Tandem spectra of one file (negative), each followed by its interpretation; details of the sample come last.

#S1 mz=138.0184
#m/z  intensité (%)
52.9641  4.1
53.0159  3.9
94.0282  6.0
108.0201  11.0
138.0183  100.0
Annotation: Likely inorganic or metal-containing ion. This scan alone may not settle the call. tR 107 s. CE 21.5.

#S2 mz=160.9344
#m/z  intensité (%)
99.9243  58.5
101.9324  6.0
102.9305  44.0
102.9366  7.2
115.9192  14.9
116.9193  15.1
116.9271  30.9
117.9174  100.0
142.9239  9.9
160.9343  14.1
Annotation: Likely inorganic or metal-containing ion. The spectrum may be mixed. tR 107 s. CE 21.5.

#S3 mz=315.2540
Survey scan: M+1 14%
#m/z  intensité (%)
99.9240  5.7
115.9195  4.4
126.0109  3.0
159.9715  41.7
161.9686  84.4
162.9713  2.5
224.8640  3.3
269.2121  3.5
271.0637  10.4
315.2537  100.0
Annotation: Ion formula probably C18H35O4-. This scan alone may not settle the call. Some main peaks are unassigned, so the spectrum may be mixed. tR 107 s. CE 21.5.

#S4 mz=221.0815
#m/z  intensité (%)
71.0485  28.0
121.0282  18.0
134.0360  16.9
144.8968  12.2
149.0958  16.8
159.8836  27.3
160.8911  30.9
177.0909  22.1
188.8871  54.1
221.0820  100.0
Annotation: [M-H]- of C12H14O4; best candidate, uncertain: Monobutyl phthalate, CCCCOC(=O)c1ccccc1C(=O)O. The spectrum may be mixed. tR 107 s. CE 21.5.

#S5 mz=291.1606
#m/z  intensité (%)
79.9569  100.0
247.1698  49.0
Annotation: Ion formula probably C17H23O4-. This scan alone may not settle the call. The spectrum may be mixed. tR 107 s. CE 21.5.

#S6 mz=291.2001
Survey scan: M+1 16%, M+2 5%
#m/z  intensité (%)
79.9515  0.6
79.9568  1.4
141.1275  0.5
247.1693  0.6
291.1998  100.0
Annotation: Ion formula probably C15H31O3S-. This scan alone may not settle the call. tR 108 s. CE 21.5.
Possible structures for C15H32O3S [M-H]- (probability): pentadecane-1-sulfonic acid, CCCCCCCCCCCCCCCS(=O)(=O)O: 16%; pentadecane-5-sulfonic acid, CCCCCCCCCCC(CCCC)S(=O)(=O)O: 3%; pentadecane-4-sulfonic acid, CCCCCCCCCCCC(CCC)S(=O)(=O)O: 3%; other: 78%
Assigned peaks: 291.1998: precursor; 141.1275: C9H17O-

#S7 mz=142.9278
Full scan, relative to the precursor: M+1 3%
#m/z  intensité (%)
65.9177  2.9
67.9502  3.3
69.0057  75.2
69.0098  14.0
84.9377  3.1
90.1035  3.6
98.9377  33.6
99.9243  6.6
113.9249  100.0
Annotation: Likely inorganic or metal-containing ion. This scan alone may not settle the call. tR 108 s. CE 21.5.

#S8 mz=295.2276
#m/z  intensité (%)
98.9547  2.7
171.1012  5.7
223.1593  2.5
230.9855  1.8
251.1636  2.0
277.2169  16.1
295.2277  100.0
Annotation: Ion formula C18H31O3-; adduct and structure open. This scan alone may not settle the call. The spectrum may be mixed. tR 110 s. CE 21.5.
Assigned peaks: 295.2277: precursor; 277.2169: C18H29O2- loss of H2O

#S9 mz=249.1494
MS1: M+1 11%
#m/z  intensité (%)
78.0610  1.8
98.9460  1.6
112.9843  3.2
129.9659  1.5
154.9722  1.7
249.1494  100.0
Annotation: Ion formula probably C15H21O3-. This scan alone may not settle the call. tR 110 s. CE 21.5.

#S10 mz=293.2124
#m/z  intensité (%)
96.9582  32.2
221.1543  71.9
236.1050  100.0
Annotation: Ion formula C18H29O3-; adduct and structure open. This scan alone may not settle the call. The spectrum may be mixed. tR 110 s. CE 21.5.

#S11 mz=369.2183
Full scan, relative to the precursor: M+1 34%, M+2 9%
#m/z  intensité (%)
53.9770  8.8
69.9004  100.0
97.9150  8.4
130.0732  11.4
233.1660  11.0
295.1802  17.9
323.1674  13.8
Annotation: Ion formula probably C22H29N2O3-. This scan alone may not settle the call. Some main peaks are unassigned, so the spectrum may be mixed. tR 112 s. CE 21.5.

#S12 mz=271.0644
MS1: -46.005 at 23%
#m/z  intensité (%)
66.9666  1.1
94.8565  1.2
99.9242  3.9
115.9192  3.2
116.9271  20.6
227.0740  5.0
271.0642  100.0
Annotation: Likely inorganic or metal-containing ion. tR 112 s. CE 21.5.

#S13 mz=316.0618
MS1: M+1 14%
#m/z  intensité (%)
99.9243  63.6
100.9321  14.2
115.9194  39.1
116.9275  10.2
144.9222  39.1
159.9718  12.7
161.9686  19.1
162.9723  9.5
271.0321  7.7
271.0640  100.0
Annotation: Likely inorganic or metal-containing ion. tR 112 s. CE 21.5.

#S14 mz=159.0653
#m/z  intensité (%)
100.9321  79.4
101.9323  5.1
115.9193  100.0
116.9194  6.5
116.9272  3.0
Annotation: Likely inorganic or metal-containing ion. The spectrum may be mixed. tR 112 s. CE 21.5.

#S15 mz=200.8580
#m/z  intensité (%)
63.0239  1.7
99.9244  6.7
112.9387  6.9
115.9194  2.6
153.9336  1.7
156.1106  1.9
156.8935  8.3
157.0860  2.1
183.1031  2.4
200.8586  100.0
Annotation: Likely inorganic or metal-containing ion. The spectrum may be mixed. tR 112 s. CE 21.5.

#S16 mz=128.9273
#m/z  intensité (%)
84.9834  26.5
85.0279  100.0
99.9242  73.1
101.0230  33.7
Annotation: Likely inorganic or metal-containing ion. This scan alone may not settle the call. The spectrum may be mixed. tR 112 s. CE 21.5.

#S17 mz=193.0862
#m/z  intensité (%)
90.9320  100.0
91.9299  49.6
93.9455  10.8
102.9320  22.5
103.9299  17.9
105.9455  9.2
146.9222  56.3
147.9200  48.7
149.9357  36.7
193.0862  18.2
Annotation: Likely inorganic or metal-containing ion. The spectrum may be mixed. tR 112 s. CE 21.5.

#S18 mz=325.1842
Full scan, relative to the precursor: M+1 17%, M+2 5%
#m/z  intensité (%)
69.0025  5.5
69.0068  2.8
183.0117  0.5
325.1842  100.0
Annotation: Ion formula C18H29O3S-; adduct and structure open. This scan alone may not settle the call. tR 113 s. CE 21.5.

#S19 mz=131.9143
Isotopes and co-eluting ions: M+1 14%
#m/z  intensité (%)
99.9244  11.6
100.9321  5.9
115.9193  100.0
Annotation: Likely inorganic or metal-containing ion. This scan alone may not settle the call. tR 113 s. CE 21.5.

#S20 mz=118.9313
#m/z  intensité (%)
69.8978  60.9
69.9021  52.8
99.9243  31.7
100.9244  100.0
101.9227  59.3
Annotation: Likely inorganic or metal-containing ion. The spectrum may be mixed. tR 114 s. CE 21.5.

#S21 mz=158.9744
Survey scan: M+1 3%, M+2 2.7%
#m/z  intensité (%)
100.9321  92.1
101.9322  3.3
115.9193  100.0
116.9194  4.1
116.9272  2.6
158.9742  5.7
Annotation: Likely inorganic or metal-containing ion. tR 114 s. CE 21.5.

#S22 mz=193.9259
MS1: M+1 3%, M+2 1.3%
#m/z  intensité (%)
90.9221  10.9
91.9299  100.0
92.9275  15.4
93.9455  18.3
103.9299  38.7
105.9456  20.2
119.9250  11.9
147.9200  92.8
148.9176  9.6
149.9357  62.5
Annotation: Likely inorganic or metal-containing ion. tR 114 s. CE 21.5.

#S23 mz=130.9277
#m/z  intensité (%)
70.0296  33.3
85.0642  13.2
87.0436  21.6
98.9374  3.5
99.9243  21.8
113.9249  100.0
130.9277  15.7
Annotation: Likely inorganic or metal-containing ion. This scan alone may not settle the call. tR 115 s. CE 21.5.

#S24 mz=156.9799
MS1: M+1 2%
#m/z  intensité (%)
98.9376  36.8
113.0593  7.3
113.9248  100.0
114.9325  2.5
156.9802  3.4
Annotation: Likely inorganic or metal-containing ion. tR 116 s. CE 21.5.

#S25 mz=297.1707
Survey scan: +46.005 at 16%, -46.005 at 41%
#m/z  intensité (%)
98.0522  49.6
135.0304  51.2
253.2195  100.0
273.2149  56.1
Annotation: Ion formula probably C16H25O5-. tR 116 s. CE 21.5.

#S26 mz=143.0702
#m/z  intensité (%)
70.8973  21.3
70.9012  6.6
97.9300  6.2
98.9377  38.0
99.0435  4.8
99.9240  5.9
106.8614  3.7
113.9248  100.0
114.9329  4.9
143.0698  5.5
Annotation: Likely inorganic or metal-containing ion. The spectrum may be mixed. tR 117 s. CE 21.5.

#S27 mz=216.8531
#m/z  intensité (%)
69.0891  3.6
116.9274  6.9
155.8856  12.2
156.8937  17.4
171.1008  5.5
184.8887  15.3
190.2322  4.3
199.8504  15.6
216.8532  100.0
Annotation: Likely inorganic or metal-containing ion. tR 117 s. CE 21.5.

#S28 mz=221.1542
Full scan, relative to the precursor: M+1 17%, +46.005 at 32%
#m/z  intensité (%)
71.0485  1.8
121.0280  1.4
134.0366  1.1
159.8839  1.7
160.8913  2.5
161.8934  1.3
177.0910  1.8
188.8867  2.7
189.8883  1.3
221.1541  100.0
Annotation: Likely inorganic or metal-containing ion. This scan alone may not settle the call. tR 118 s. CE 21.5.

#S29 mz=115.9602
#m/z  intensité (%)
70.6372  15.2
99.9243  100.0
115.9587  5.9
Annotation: Likely inorganic or metal-containing ion. This scan alone may not settle the call. The spectrum may be mixed. tR 118 s. CE 21.5.

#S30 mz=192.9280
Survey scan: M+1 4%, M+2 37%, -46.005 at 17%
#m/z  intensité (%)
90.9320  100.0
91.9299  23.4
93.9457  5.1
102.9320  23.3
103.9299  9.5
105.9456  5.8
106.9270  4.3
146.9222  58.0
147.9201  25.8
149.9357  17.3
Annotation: Likely inorganic or metal-containing ion. tR 119 s. CE 21.5.

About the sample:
Organism or sample type: Solanum lycopersicum
Instrument: Thermo Q Exactive Plus Orbitrap
Method: C30 reversed phase, negative mode
Treatment: control (no waterlogging)
Extract: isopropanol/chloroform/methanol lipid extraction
Material: roots
Strain: Moneymaker
This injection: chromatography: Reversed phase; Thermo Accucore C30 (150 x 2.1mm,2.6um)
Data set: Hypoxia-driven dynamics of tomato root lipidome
